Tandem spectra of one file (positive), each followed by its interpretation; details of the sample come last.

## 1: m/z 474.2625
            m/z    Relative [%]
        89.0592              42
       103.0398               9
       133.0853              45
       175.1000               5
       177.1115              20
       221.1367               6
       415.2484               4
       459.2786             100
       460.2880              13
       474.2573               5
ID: Low-mass fragments fit 133.0853 C6H13O3+, 89.0592 C4H9O2+. No confident formula. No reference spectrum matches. RT = 2.7 min

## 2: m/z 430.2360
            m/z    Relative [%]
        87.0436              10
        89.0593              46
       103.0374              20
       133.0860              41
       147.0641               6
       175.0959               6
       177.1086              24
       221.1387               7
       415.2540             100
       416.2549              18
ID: Low-mass fragments fit 133.0860 C6H13O3+, 89.0593 C4H9O2+, 87.0436 C4H7O2+. No confident formula. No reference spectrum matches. RT = 2.6 min

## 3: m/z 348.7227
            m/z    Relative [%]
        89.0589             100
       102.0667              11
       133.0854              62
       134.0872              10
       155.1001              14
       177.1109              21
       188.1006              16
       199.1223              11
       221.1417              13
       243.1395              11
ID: Low-mass fragments fit 133.0854 C6H13O3+, 89.0589 C4H9O2+. No confident formula. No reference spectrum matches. RT = 3.1 min

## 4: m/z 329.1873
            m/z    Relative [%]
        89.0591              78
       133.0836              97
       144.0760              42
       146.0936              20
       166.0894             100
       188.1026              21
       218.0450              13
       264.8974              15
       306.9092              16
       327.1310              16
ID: Low-mass fragments fit 89.0591 C4H9O2+. No confident formula. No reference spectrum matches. RT = 3.0 min

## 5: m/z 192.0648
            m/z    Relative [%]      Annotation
       124.0731               4
       128.0477               6
       132.0489              12
       146.0593             100 C9H8NO+ loss of CH2O2
       147.0608              13
       166.9803               5
       167.9735               4
       173.0739               7
       174.0522              22
       192.0680              12
ID: [M+H]+ of C10H9NO3; best candidate, uncertain: (2-oxo-2,3-dihydro-1H-indol-3-yl)acetic acid, O=C(O)CC1C(O)=Nc2ccccc21. A better scan would help confirm this. RT = 2.4 min.
Ranked candidates for C10H9NO3 [M+H]+: (2-oxo-2,3-dihydro-1H-indol-3-yl)acetic acid, O=C(O)CC1C(O)=Nc2ccccc21: 0.56; 5-hydroxyindole-3-acetic acid, O=C(O)Cc1c[nH]c2ccc(O)cc12: 0.04; other: 0.40

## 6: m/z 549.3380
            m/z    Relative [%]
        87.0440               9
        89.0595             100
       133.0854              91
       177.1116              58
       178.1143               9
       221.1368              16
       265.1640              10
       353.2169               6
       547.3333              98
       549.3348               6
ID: Low-mass fragments fit 133.0854 C6H13O3+, 89.0595 C4H9O2+, 87.0440 C4H7O2+. No confident formula. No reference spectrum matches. RT = 2.9 min

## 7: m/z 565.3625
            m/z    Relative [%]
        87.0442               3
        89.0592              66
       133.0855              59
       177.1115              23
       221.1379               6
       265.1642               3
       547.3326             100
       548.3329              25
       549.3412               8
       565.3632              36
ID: Losses from the precursor: NH3 to 548.3329. Low-mass fragments fit 133.0855 C6H13O3+, 89.0592 C4H9O2+. No confident formula. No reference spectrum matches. RT = 2.9 min

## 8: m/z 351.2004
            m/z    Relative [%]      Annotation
        86.0965              10
        89.0593             100       C4H9O2+
       133.0854              49      C6H13O3+
       134.0894              17
       144.0765              38
       166.0884              55
       177.1113              23      C8H17O4+
       188.1017              21
       221.1373              14     C10H21O5+
       349.1844              11
ID: Likely formula C16H30O8 ([M+H]+, ion C16H31O8+). A better scan would help confirm this. RT = 3.1 min

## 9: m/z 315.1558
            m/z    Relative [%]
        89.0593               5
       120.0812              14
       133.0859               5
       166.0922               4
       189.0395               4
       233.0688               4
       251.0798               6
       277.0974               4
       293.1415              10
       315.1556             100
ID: Low-mass fragments fit 133.0859 C6H13O3+, 89.0593 C4H9O2+. No confident formula. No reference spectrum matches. RT = 2.9 min

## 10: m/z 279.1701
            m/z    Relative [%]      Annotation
        86.0952             100       C5H12N+
       112.0200               7
       120.0793              94       C8H10N+
       159.0395               7
       166.0853               7     C9H12NO2+
       167.0947               7
       182.0596               6
       195.9139               5
       275.0591               7
       279.1675              29     precursor
ID: Likely formula C15H22N2O3 ([M+H]+, ion C15H23N2O3+). Likely class: Carboxylic acids and derivatives. A better scan would help confirm this. RT = 2.8 min

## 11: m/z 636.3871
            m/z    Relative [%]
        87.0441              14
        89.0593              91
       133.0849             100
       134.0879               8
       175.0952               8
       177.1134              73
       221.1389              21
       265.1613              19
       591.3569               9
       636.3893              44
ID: Low-mass fragments fit 89.0593 C4H9O2+, 87.0441 C4H7O2+. No confident formula. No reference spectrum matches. RT = 3.0 min

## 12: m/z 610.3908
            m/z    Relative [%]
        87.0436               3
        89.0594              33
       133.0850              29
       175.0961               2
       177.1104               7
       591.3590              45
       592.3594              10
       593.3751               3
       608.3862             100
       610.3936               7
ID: Low-mass fragments fit 133.0850 C6H13O3+, 89.0594 C4H9O2+. No confident formula. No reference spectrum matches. RT = 2.9 min

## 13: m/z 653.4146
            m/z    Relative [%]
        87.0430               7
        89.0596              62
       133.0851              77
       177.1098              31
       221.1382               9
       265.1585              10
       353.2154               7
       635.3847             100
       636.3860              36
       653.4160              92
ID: Low-mass fragments fit 133.0851 C6H13O3+, 89.0596 C4H9O2+. No confident formula. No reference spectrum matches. RT = 3.0 min

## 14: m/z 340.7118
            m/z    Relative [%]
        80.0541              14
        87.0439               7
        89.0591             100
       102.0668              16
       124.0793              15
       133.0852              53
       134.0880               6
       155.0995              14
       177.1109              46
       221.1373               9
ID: Low-mass fragments fit 133.0852 C6H13O3+, 89.0591 C4H9O2+, 87.0439 C4H7O2+. No confident formula. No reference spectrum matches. RT = 3.1 min

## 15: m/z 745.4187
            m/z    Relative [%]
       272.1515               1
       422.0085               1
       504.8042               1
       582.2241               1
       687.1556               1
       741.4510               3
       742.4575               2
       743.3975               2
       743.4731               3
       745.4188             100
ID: Tentative composition C32H66NaO17+. A better scan would help confirm this. RT = 3.2 min

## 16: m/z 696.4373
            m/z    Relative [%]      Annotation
        89.0589              31       C4H9O2+
       115.0726               2
       131.0703               3      C6H11O3+
       133.0860              28      C6H13O3+
       134.0909               4
       177.1116               7      C8H17O4+
       679.4125              21
       680.4138               7
       693.3239               3
       696.4367             100     precursor
ID: [M+NH4]+ of C30H62O16, probably HO-PEG15-OH, OCCOCCOCCOCCOCCOCCOCCOCCOCCOCCOCCOCCOCCOCCOCCO. Likely class: Organooxygen compounds. A better scan would help confirm this. RT = 3.1 min.
Ranked candidates for C30H62O16 [M+NH4]+: HO-PEG15-OH, OCCOCCOCCOCCOCCOCCOCCOCCOCCOCCOCCOCCOCCOCCOCCO: 0.80; other: 0.20

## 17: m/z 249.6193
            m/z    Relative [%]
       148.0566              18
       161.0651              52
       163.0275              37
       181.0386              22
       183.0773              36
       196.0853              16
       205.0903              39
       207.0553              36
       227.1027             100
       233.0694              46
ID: No confident formula. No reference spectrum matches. RT = 2.7 min

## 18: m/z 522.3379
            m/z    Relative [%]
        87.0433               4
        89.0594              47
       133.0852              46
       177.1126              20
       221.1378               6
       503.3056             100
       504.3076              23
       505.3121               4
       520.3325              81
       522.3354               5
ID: Low-mass fragments fit 133.0852 C6H13O3+, 89.0594 C4H9O2+. No confident formula. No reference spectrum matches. RT = 2.8 min

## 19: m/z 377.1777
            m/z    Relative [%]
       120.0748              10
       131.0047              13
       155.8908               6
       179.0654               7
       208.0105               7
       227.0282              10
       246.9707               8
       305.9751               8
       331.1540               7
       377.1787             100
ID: Tentative composition C15H30NaO9+. This ion alone may not settle the call. RT = 2.6 min

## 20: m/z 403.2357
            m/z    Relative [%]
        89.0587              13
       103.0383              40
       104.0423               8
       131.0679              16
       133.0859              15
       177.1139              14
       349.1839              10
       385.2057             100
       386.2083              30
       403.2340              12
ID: Reads as magnesium adduct ion (MgC14H36N4O6Na+). RT = 2.5 min

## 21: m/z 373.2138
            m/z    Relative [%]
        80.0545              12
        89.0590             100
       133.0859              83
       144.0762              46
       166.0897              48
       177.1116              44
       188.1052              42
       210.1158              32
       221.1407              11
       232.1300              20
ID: Reads as magnesium adduct ion (MgC11H33N4O8+). RT = 3.1 min

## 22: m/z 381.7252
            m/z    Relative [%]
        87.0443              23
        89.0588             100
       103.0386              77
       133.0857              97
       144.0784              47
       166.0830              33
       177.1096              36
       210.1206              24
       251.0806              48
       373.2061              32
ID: Low-mass fragments fit 133.0857 C6H13O3+, 103.0386 C4H7O3+, 89.0588 C4H9O2+, 87.0443 C4H7O2+. No confident formula. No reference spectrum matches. RT = 3.2 min

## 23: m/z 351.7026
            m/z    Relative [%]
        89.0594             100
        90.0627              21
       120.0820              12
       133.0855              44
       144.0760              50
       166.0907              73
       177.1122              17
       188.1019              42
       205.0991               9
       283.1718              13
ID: Low-mass fragments fit 144.0760 C5H10N3O2+, 133.0855 C6H13O3+, 89.0594 C4H9O2+. No confident formula. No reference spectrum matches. RT = 3.1 min

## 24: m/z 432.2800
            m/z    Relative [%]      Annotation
        89.0592              33       C4H9O2+
       133.0852              34      C6H13O3+
       134.0877               3
       177.1114              19      C8H17O4+
       221.1375               5     C10H21O5+
       371.2275               3
       415.2529             100 C18H39O10+ loss of NH3
       416.2578              17
       417.2601               3
       432.2799              36     precursor
ID: [M+NH4]+ of C18H38O10, probably Nonaethylene glycol, OCCOCCOCCOCCOCCOCCOCCOCCOCCO. Likely class: Organooxygen compounds. RT = 2.6 min.
Ranked candidates for C18H38O10 [M+NH4]+: Nonaethylene glycol, OCCOCCOCCOCCOCCOCCOCCOCCOCCO: 0.87; other: 0.13

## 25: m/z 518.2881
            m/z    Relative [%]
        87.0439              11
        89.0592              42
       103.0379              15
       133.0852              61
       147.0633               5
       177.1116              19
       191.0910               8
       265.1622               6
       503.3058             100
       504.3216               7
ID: Low-mass fragments fit 133.0852 C6H13O3+, 89.0592 C4H9O2+, 87.0439 C4H7O2+. No confident formula. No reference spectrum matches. RT = 2.8 min

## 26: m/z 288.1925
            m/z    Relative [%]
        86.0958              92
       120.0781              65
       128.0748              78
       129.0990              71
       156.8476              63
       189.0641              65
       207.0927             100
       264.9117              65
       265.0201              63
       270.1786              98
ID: Tentative composition C13H26N3O4+. A better scan would help confirm this. Much of the strong signal is not assigned to this ion. RT = 2.4 min

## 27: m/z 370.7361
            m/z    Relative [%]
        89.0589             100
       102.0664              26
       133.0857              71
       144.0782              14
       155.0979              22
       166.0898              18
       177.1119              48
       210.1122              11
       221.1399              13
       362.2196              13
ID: Low-mass fragments fit 133.0857 C6H13O3+, 89.0589 C4H9O2+. No confident formula. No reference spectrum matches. RT = 3.1 min

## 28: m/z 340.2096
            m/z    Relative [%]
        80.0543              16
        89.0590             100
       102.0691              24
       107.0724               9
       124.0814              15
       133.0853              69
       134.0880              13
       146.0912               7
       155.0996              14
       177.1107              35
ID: Low-mass fragments fit 146.0912 C5H12N3O2+, 133.0853 C6H13O3+, 89.0590 C4H9O2+. No confident formula. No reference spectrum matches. RT = 3.1 min

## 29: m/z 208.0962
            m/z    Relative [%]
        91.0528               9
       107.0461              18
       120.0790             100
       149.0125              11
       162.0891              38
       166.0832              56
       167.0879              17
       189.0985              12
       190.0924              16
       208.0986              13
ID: Composition C11H14NO3+; not identified further. RT = 2.6 min

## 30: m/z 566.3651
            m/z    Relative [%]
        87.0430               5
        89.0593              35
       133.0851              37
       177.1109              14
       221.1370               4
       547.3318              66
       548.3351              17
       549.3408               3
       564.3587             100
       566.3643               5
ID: Low-mass fragments fit 133.0851 C6H13O3+, 89.0593 C4H9O2+. No confident formula. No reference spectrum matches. RT = 2.9 min

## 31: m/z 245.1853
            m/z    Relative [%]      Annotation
        86.0963             100       C5H12N+
        87.0995              20
        97.0751               5       C5H9N2+
       114.0529               7
       133.1051               7
       181.0776               7
       205.0352               7
       228.0988               6
       236.8883               8
       245.1863              33     precursor
ID: Likely formula C12H24N2O3 ([M+H]+, ion C12H25N2O3+). Likely class: Carboxylic acids and derivatives. A better scan would help confirm this. RT = 2.4 min.
Ranked candidates for C12H24N2O3 [M+H]+: Leucylleucine, CC(C)CC(N)C(=O)NC(CC(C)C)C(=O)O: 0.24; H-Leu-Ile-OH, CCC(C)C(NC(=O)C(N)CC(C)C)C(=O)O: 0.07; H-Ile-Leu-OH, CCC(C)C(N)C(=O)NC(CC(C)C)C(=O)O: 0.05; other: 0.64

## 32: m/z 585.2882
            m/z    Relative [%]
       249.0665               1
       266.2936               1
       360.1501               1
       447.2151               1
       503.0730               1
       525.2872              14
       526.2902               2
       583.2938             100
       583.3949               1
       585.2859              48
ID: Tentative composition C24H50KO13+. A better scan would help confirm this. Much of the strong signal is not assigned to this ion. RT = 2.9 min

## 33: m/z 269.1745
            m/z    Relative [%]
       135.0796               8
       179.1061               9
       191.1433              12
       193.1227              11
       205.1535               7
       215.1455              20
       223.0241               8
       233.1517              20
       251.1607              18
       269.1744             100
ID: Composition C15H25O4+; not identified further. RT = 2.4 min

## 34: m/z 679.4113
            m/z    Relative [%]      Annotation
        89.0598              55       C4H9O2+
       133.0853             100      C6H13O3+
       175.0988               8
       177.1091              29
       221.1385              24
       265.1652              13
       309.1902              12     C14H29O7+
       327.2011               9     C14H31O8+
       485.2855               6
       679.4080              69     precursor
ID: [M+H]+ of C30H62O16, probably HO-PEG15-OH, OCCOCCOCCOCCOCCOCCOCCOCCOCCOCCOCCOCCOCCOCCOCCO. A better scan would help confirm this. RT = 3.1 min.
Ranked candidates for C30H62O16 [M+H]+: HO-PEG15-OH, OCCOCCOCCOCCOCCOCCOCCOCCOCCOCCOCCOCCOCCOCCOCCO: 0.79; other: 0.21

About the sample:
Source: Homo sapiens
Acquired on: maXis
Study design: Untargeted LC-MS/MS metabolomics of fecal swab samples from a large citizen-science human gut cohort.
Material: feces
Extract: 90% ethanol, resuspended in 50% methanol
Clinical group: unhealthy (not otherwise specified)
Study: AmericanGut3K dataset
MassIVE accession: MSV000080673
